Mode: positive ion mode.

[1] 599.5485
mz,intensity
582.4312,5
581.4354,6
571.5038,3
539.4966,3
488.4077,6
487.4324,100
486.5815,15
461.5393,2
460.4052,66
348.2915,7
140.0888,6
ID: The ion is C35H67N8+. A better scan would help confirm this. RT 13.5 min.

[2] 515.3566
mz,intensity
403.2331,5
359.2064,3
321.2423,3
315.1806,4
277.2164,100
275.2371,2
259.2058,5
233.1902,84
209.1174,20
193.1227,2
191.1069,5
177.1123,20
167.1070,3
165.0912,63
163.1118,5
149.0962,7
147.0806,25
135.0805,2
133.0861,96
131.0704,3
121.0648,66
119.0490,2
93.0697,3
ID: Tentatively CC(C)(C)CC(C)(C)c1ccc(OCCOCCOCCOCCOCCOCCOCCO)cc1 (C28H50O8, [M+H]+). Class: Benzene and substituted derivatives. RT 13.5 min.
Annotated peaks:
m/z 121.0648 C8H9O+
m/z 147.0806 C10H11O+
m/z 149.0962 C10H13O+
m/z 163.1118 C11H15O+
m/z 165.0912 C10H13O2+
m/z 191.1069 C12H15O2+
m/z 209.1174 C12H17O3+
m/z 233.1902 C16H25O+
m/z 259.2058 C18H27O+
m/z 277.2164 C18H29O2+
m/z 403.2331 C20H35O8+
Candidates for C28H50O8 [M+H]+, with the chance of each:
CC(C)(C)CC(C)(C)c1ccc(OCCOCCOCCOCCOCCOCCOCCO)cc1 (0.67)
CCCCCCCCc1ccc(OCCOCCOCCOCCOCCOCCOCCO)cc1 (0.03)
something else (0.30)

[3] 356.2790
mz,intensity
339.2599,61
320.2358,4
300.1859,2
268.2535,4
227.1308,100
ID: Tentative composition C20H38NO4+. Some main peaks are unassigned, so the spectrum may be mixed. RT 13.6 min.

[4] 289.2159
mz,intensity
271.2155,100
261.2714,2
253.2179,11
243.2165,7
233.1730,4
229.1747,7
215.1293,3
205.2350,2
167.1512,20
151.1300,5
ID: The ion is C19H29O2+. A better scan would help confirm this. Some main peaks are unassigned, so the spectrum may be mixed. RT 13.7 min.

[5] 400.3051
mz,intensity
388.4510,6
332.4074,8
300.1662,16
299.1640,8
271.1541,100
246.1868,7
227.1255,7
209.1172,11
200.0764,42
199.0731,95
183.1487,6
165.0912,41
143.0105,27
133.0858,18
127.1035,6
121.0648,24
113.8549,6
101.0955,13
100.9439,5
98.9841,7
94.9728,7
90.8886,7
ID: [M+NH4]+ of C22H38O5, probably Triton X-45(n=4), CC(C)(C)CC(C)(C)c1ccc(OCCOCCOCCOCCO)cc1. Class: Benzene and substituted derivatives. RT 13.7 min.
Annotated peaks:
m/z 101.0955 C6H13O+
m/z 121.0648 C8H9O+
m/z 165.0912 C10H13O2+
m/z 209.1172 C12H17O3+
m/z 271.1541 C14H23O5+ from *c1ccc(OCCOCCOCCOCCO)cc1
Candidates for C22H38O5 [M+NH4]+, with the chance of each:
Triton X-45(n=4), CC(C)(C)CC(C)(C)c1ccc(OCCOCCOCCOCCO)cc1 (0.70)
something else (0.30)

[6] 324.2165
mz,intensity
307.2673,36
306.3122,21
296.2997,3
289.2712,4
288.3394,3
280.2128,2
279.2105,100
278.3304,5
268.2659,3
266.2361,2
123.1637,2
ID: Tentative composition C18H30NO4+. Some main peaks are unassigned, so the spectrum may be mixed. RT 13.7 min.

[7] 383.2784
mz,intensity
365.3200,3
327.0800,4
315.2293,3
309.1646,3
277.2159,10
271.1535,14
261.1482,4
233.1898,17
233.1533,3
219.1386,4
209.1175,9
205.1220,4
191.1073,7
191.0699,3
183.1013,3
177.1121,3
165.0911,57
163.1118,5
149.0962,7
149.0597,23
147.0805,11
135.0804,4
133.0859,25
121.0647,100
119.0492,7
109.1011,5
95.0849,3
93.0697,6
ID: [M+H]+ of C22H38O5, probably Triton X-45(n=4), CC(C)(C)CC(C)(C)c1ccc(OCCOCCOCCOCCO)cc1. Class: Benzene and substituted derivatives. RT 13.7 min.
Annotated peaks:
m/z 93.0697 C7H9+
m/z 109.1011 C8H13+
m/z 119.0492 C8H7O+
m/z 121.0647 C8H9O+
m/z 147.0805 C10H11O+
m/z 149.0597 C9H9O2+
m/z 149.0962 C10H13O+
m/z 163.1118 C11H15O+
m/z 165.0911 C10H13O2+
m/z 191.1073 C12H15O2+
m/z 209.1175 C12H17O3+
m/z 233.1898 C16H25O+ from *CCOc1ccc(C(C)(C)CC(C)(C)C)cc1
m/z 271.1535 C14H23O5+ from *c1ccc(OCCOCCOCCOCCO)cc1
m/z 277.2159 C18H29O2+ from *CCOCCOc1ccc(C(C)(C)CC(C)(C)C)cc1
Candidates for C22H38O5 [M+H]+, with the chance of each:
Triton X-45(n=4), CC(C)(C)CC(C)(C)c1ccc(OCCOCCOCCOCCO)cc1 (0.75)
something else (0.25)

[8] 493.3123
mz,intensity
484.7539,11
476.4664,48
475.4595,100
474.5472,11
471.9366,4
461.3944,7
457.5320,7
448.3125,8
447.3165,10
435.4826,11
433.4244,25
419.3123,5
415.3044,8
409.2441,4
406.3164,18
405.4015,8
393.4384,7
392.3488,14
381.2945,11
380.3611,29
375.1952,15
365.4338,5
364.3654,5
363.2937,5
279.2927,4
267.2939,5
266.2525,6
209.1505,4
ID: Tentative composition C26H46NaO7+. This ion alone may not settle the call. RT 13.8 min.

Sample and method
Sample origin: Homo sapiens
Instrument: LTQ Orbitrap Velos
Sample: extract: MPLEx chloroform phase (lipids); time: 36 h; treatment: icMERS-CoV infection; material: primary human microvascular endothelial cells; method: lipidomics, positive mode, HSS T3 column, LTQ Orbitrap Velos
Data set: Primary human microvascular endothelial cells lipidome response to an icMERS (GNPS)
Keywords: omics, lipidomics, MERS-CoV
